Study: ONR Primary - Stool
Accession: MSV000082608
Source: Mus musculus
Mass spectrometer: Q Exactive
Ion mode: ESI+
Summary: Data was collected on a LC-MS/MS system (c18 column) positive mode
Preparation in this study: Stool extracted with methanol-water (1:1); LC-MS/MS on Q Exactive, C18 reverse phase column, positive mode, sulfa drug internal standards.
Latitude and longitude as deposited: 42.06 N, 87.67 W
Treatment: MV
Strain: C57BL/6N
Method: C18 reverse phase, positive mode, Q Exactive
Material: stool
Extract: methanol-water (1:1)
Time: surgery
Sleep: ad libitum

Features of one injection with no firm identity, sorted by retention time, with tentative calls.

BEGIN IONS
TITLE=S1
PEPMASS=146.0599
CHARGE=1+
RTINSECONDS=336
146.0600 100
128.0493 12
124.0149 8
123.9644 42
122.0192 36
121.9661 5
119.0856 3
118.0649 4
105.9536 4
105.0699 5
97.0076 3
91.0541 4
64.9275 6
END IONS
The ion is C9H8NO+.

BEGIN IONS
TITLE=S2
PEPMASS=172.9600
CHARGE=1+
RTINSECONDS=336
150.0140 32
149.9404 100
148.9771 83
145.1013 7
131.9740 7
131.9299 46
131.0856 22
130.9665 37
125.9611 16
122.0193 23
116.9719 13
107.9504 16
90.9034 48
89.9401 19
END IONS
Likely inorganic or metal-containing ion.

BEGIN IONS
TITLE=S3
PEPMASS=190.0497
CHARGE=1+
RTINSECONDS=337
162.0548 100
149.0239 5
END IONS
Tentatively Kynurenic acid, O=C(O)c1cc(=O)c2ccccc2[nH]1 or a related isomer (C10H7NO3, [M+H]+). Likely class: Quinolines and derivatives.
Peaks:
- m/z 149.0239 C8H5O3+ (C2H3N lost)
- m/z 162.0548 C9H8NO2+ (CO lost)
Candidates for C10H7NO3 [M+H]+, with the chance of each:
- Kynurenic acid, O=C(O)c1cc(=O)c2ccccc2[nH]1 0.25
- 8-hydroxy-2-quinolinecarboxylic acid, O=C(O)c1ccc2cccc(O)c2n1 0.07
- none of these 0.68

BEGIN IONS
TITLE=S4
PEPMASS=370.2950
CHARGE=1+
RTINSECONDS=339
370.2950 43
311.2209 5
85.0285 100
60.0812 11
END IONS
Likely formula C21H40NO4 ([M]+, ion C21H40NO4+). Likely class: Fatty Acyls.
Peaks:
- m/z 60.0812 C3H10N+
- m/z 85.0285 C4H5O2+
- m/z 311.2209 C18H31O4+ (C3H9N lost)
- m/z 370.2950 C21H40NO4+ precursor

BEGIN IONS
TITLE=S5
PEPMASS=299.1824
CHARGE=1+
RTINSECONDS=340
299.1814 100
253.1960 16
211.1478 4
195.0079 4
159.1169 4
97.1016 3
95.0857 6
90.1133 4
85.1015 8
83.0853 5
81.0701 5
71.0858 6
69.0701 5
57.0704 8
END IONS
The ion is C14H28NaO5+. This ion alone may not settle the call.
Peaks:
- m/z 57.0704 C4H9+
- m/z 69.0701 C5H9+
- m/z 71.0858 C5H11+
- m/z 81.0701 C6H9+
- m/z 83.0853 C6H11+
- m/z 85.1015 C6H13+
- m/z 95.0857 C7H11+
- m/z 97.1016 C7H13+
- m/z 159.1169 C12H15+
- m/z 299.1814 C14H28NaO5+ precursor

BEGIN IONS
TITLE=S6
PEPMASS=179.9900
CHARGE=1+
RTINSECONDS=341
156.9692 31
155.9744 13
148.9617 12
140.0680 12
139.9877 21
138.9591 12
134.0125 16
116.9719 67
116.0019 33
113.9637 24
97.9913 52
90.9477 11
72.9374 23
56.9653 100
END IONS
Likely inorganic or metal-containing ion.

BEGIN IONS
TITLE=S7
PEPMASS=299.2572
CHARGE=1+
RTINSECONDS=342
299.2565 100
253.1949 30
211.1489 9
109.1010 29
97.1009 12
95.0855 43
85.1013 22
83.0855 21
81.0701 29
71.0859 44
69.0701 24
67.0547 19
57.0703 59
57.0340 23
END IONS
Tentatively the lipid MG 15:0 (C18H36O4, [M+H-H2O]+).
Peaks:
- m/z 57.0340 C3H5O+
- m/z 57.0703 C4H9+
- m/z 67.0547 C5H7+
- m/z 69.0701 C5H9+
- m/z 71.0859 C5H11+
- m/z 81.0701 C6H9+
- m/z 83.0855 C6H11+
- m/z 85.1013 C6H13+
- m/z 95.0855 C7H11+
- m/z 97.1009 C7H13+
- m/z 109.1010 C8H13+
- m/z 299.2565 C18H35O3+ precursor

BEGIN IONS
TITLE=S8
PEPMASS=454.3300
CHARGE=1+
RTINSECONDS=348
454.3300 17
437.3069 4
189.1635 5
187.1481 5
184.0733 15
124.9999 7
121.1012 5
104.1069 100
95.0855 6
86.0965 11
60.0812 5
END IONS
Likely the lipid LPC O-14:0 (C22H48NO6P, [M+H]+).
Peaks:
- m/z 60.0812 C3H10N+
- m/z 86.0965 C5H12N+
- m/z 95.0855 C7H11+
- m/z 104.1069 C5H14NO+
- m/z 121.1012 C9H13+
- m/z 124.9999 C2H6O4P+
- m/z 184.0733 C5H15NO4P+
- m/z 187.1481 C14H19+
- m/z 189.1635 C14H21+
- m/z 454.3300 C22H49NO6P+ precursor

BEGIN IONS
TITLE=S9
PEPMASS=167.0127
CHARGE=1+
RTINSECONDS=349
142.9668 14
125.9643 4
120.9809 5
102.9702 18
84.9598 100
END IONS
Likely inorganic or metal-containing ion.

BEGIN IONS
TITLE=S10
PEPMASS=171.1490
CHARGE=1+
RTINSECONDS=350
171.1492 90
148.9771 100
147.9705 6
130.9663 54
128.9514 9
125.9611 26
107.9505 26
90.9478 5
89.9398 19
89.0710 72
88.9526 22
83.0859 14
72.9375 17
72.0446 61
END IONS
Tentative composition C9H19N2O+.

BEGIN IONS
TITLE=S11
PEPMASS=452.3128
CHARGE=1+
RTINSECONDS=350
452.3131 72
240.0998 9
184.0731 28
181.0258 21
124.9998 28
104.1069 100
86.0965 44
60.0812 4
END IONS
Likely formula C22H46NO6P ([M+H]+, ion C22H47NO6P+). Likely class: Glycerophospholipids.
Peaks:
- m/z 60.0812 C3H10N+
- m/z 86.0965 C5H12N+
- m/z 104.1069 C5H14NO+
- m/z 124.9998 C2H6O4P+
- m/z 181.0258 C5H10O5P+
- m/z 184.0731 C5H15NO4P+
- m/z 240.0998 C8H19NO5P+
- m/z 452.3131 C22H47NO6P+ precursor

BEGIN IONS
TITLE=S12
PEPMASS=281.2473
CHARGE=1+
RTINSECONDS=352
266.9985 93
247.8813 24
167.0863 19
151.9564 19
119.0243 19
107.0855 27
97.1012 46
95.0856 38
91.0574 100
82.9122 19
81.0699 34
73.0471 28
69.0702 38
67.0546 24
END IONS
The ion is C18H33O2+. A better scan would help confirm this.

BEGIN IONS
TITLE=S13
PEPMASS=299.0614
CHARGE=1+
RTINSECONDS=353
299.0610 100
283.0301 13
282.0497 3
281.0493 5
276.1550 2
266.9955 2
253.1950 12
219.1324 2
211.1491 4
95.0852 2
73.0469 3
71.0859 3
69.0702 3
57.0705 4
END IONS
Likely metal adduct ion. A better scan would help confirm this.

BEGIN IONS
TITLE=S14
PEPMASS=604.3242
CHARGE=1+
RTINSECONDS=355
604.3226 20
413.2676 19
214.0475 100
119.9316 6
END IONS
Likely formula C34H47NO7 ([M+Na]+, ion C34H47NNaO7+). A better scan would help confirm this.
Peaks:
- m/z 214.0475 C10H9NNaO3+
- m/z 604.3226 C34H47NNaO7+ precursor
Candidates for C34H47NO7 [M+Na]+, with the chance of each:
- CC(CCC(=O)O)C1CCC2C3C(O)CC4CC(OC(=O)CC5C(=O)Nc6ccccc65)CCC4(C)C3CC(O)C12C (in silico) 0.14
- none of these 0.86

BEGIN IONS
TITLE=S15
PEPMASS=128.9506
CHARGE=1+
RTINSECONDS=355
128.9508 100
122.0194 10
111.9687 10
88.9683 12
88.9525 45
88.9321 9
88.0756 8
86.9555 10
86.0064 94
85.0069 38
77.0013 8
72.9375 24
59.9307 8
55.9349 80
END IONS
Likely inorganic or metal-containing ion.
